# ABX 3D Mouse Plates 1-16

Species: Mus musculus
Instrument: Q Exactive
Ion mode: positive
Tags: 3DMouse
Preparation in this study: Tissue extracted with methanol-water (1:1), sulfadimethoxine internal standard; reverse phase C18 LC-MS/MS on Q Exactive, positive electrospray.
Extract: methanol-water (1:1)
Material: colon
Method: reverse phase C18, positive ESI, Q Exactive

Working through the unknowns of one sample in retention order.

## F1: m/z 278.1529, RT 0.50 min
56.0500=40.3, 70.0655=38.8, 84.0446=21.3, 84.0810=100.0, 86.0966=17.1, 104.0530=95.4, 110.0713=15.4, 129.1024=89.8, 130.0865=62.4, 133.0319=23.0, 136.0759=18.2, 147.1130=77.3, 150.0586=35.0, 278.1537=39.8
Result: [M+H]+ of C11H23N3O3S; a weak lead is methionyllysine, CSCCC(N)C(=O)NC(CCCCN)C(=O)O or something close to it.
Fragment ions: 278.1537 C11H24N3O3S+ (precursor) | 150.0586 C5H12NO2S+ | 147.1130 C6H15N2O2+ | 136.0759 C8H10NO+ | 133.0319 C5H9O2S+ | 130.0865 C6H12NO2+ | 129.1024 C6H13N2O+ | 110.0713 C5H8N3+ | 104.0530 C4H10NS+ | 86.0966 C5H12N+ | 84.0810 C5H10N+ | 84.0446 C4H6NO+ | 70.0655 C4H8N+ | 56.0500 C3H6N+
Ranked candidates for C11H23N3O3S [M+H]+: methionyllysine, CSCCC(N)C(=O)NC(CCCCN)C(=O)O (0.61) | not listed (0.39)

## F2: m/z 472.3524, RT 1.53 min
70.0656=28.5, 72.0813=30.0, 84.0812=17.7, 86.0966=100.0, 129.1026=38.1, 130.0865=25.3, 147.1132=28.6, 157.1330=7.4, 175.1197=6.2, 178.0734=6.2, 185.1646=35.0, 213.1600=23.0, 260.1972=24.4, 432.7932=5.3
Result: Fragments with one fitting formula: 147.1132 C6H15N2O2+, 130.0865 C6H12NO2+, 129.1026 C6H13N2O+, 86.0966 C5H12N+, 84.0812 C5H10N+, 72.0813 C4H10N+, 70.0656 C4H8N+. Candidate ion formulas, none certain: C28H46N3O3+, score 0.11. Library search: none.

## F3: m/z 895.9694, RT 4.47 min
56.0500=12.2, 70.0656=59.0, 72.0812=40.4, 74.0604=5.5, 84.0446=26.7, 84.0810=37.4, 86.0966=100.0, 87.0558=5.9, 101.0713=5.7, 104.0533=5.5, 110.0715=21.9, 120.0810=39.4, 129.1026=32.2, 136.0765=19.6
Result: Fragments with one fitting formula: 136.0765 C8H10NO+, 129.1026 C6H13N2O+, 120.0810 C8H10N+, 110.0715 C5H8N3+, 101.0713 C4H9N2O+, 87.0558 C3H7N2O+, 86.0966 C5H12N+, 84.0810 C5H10N+, 84.0446 C4H6NO+, 74.0604 C3H8NO+, 72.0812 C4H10N+, 70.0656 C4H8N+, 56.0500 C3H6N+. No confident formula. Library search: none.

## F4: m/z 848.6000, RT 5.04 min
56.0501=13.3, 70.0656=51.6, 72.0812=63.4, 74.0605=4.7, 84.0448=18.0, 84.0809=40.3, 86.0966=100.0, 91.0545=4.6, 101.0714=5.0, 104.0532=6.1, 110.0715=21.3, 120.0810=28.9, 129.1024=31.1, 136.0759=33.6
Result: Fragments with one fitting formula: 136.0759 C8H10NO+, 129.1024 C6H13N2O+, 120.0810 C8H10N+, 110.0715 C5H8N3+, 101.0714 C4H9N2O+, 86.0966 C5H12N+, 84.0809 C5H10N+, 84.0448 C4H6NO+, 72.0812 C4H10N+, 70.0656 C4H8N+, 56.0501 C3H6N+. No confident formula. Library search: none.

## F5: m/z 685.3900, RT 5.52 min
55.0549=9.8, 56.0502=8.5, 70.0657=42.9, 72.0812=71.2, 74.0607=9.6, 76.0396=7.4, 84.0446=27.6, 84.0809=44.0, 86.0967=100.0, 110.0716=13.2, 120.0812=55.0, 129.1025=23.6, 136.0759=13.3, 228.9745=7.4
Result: Fragments with one fitting formula: 136.0759 C8H10NO+, 129.1025 C6H13N2O+, 120.0812 C8H10N+, 110.0716 C5H8N3+, 86.0967 C5H12N+, 84.0809 C5H10N+, 84.0446 C4H6NO+, 76.0396 C2H6NO2+, 74.0607 C3H8NO+, 72.0812 C4H10N+, 70.0657 C4H8N+, 56.0502 C3H6N+, 55.0549 C4H7+. No confident formula. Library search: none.

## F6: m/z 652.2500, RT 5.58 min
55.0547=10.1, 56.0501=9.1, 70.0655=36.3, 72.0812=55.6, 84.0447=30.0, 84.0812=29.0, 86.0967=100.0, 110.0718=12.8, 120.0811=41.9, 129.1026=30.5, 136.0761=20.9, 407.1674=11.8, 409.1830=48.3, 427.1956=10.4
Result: Fragments with one fitting formula: 136.0761 C8H10NO+, 129.1026 C6H13N2O+, 120.0811 C8H10N+, 86.0967 C5H12N+, 84.0812 C5H10N+, 84.0447 C4H6NO+, 72.0812 C4H10N+, 70.0655 C4H8N+, 56.0501 C3H6N+, 55.0547 C4H7+. Candidate ion formulas, none certain: C33H38N3O11+, score 0.11. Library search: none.

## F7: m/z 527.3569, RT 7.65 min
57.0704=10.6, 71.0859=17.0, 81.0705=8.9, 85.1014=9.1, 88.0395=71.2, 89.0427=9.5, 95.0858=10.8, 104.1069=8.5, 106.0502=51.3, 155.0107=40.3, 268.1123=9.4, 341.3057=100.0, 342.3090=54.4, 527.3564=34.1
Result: Fragments with one fitting formula: 106.0502 C3H8NO3+, 104.1069 C5H14NO+, 95.0858 C7H11+, 88.0395 C3H6NO2+, 85.1014 C6H13+, 81.0705 C6H9+, 71.0859 C5H11+, 57.0704 C4H9+. No confident formula. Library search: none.

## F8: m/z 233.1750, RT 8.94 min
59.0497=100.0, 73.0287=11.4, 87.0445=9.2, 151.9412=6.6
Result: Likely formula C12H24O4 ([M+H]+, ion C12H25O4+).
Fragment ions: 87.0445 C4H7O2+ | 73.0287 C3H5O2+ | 59.0497 C3H7O+
